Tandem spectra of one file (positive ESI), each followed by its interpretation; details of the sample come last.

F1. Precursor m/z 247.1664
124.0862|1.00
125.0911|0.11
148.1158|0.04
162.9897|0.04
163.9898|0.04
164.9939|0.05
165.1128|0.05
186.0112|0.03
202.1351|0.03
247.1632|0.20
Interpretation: Composition C12H19N6+; not identified further. A better scan would help confirm this. (p = 0.95). tR 14.6 min.
Assigned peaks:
124.0862 C6H10N3+
165.1128 C8H13N4+
247.1632 C12H19N6+ precursor

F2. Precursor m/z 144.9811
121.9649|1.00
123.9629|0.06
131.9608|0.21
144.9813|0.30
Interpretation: Reads as inorganic or metal-containing ion. (p = 0.80). tR 14.5 min.

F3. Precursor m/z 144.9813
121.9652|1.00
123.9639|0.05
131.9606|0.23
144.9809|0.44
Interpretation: Reads as inorganic or metal-containing ion. (p = 0.80). tR 14.6 min.

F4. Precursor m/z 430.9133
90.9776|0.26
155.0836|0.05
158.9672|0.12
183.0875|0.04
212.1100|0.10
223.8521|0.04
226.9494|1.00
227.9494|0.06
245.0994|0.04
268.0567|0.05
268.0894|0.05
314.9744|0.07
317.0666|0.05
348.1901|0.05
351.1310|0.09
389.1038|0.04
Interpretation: Reads as inorganic or metal-containing ion. (p = 0.80). tR 14.6 min.

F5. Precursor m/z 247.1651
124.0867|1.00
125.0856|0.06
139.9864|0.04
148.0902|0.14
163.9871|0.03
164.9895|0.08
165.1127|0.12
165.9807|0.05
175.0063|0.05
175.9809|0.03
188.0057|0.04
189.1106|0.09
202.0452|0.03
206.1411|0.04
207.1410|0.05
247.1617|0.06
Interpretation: Composition C12H19N6+; not identified further. A better scan would help confirm this. (p = 0.97). tR 14.6 min.
Assigned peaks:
124.0867 C6H10N3+
165.1127 C8H13N4+

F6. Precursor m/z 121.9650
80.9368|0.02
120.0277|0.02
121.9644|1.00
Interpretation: Reads as inorganic or metal-containing ion. A better scan would help confirm this. (p = 0.78). tR 14.5 min.

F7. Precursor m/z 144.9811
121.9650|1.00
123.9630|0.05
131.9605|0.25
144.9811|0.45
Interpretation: Reads as inorganic or metal-containing ion. (p = 0.80). tR 14.5 min.

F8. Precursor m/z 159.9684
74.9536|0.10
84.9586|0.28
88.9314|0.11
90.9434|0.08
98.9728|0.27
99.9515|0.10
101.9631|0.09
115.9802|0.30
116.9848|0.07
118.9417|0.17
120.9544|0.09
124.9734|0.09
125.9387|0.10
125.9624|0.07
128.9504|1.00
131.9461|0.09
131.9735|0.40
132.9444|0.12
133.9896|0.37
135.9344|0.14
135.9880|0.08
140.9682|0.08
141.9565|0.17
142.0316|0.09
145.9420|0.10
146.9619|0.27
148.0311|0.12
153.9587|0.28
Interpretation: Reads as inorganic or metal-containing ion. A better scan would help confirm this. (p = 0.78). tR 14.8 min.

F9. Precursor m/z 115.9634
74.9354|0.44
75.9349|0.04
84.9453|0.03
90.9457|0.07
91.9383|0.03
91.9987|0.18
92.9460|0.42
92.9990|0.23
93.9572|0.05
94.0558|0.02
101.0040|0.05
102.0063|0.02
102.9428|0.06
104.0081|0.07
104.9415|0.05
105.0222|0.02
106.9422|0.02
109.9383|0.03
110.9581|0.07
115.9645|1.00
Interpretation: Reads as inorganic or metal-containing ion. A better scan would help confirm this. (p = 0.72). tR 14.7 min.

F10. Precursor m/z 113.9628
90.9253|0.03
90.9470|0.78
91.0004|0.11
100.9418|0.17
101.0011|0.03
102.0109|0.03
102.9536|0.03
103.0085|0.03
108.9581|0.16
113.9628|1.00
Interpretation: Probably not a sample metabolite as such: iron adduct ion, FeC2H4NO+. A better scan would help confirm this. (p = 0.93). tR 14.8 min.

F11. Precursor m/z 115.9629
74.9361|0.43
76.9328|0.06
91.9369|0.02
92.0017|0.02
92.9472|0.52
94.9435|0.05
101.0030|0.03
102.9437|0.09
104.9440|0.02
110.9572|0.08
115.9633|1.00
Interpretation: Reads as inorganic or metal-containing ion. (p = 0.80). tR 14.7 min.

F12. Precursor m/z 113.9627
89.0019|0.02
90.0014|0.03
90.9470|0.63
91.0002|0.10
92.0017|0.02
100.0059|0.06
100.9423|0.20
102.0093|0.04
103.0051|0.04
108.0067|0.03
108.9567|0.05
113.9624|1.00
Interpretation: Probably not a sample metabolite as such: iron adduct ion, FeC2H4NO+. A better scan would help confirm this. (p = 0.94). tR 14.7 min.

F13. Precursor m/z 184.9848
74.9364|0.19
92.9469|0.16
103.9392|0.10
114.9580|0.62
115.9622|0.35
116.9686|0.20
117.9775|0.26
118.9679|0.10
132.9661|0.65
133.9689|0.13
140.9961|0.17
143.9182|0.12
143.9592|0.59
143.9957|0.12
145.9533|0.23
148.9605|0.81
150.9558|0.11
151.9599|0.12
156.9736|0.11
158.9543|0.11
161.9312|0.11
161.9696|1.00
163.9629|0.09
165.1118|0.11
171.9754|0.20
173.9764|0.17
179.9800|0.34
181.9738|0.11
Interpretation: Reads as inorganic or metal-containing ion. (p = 0.80). tR 14.7 min.

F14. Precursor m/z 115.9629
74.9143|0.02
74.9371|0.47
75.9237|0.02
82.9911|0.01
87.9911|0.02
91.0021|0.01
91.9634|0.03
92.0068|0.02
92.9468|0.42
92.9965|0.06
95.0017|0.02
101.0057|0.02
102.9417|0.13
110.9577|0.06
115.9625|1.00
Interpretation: Reads as inorganic or metal-containing ion. (p = 0.80). tR 14.7 min.

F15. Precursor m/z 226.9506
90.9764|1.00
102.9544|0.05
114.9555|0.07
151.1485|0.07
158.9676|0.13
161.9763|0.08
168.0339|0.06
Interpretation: Reads as inorganic or metal-containing ion. (p = 0.80). tR 14.6 min.

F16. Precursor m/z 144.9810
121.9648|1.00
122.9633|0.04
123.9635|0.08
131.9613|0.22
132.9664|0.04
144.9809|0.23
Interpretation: Reads as inorganic or metal-containing ion. (p = 0.80). tR 14.7 min.

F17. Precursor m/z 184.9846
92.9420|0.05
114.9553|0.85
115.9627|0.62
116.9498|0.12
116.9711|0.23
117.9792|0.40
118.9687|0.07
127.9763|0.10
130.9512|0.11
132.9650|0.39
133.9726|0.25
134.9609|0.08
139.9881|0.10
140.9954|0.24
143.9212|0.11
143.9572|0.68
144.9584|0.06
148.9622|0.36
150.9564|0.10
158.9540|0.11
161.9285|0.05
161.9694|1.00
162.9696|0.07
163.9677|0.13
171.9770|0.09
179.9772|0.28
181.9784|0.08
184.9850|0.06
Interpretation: Reads as inorganic or metal-containing ion. (p = 0.80). tR 14.7 min.

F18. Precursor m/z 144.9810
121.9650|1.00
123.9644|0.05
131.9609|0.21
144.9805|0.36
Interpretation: Reads as inorganic or metal-containing ion. (p = 0.80). tR 14.5 min.

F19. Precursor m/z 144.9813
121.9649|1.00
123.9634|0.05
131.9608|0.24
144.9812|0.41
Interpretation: Reads as inorganic or metal-containing ion. (p = 0.80). tR 14.6 min.

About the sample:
Sample origin: Citrus sinensis
Mass spectrometer: maXis 4G
Preparation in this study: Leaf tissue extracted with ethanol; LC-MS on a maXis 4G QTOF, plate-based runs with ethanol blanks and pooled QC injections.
Strain: Valencia orange
Extract: ethanol
Material: leaf
Study: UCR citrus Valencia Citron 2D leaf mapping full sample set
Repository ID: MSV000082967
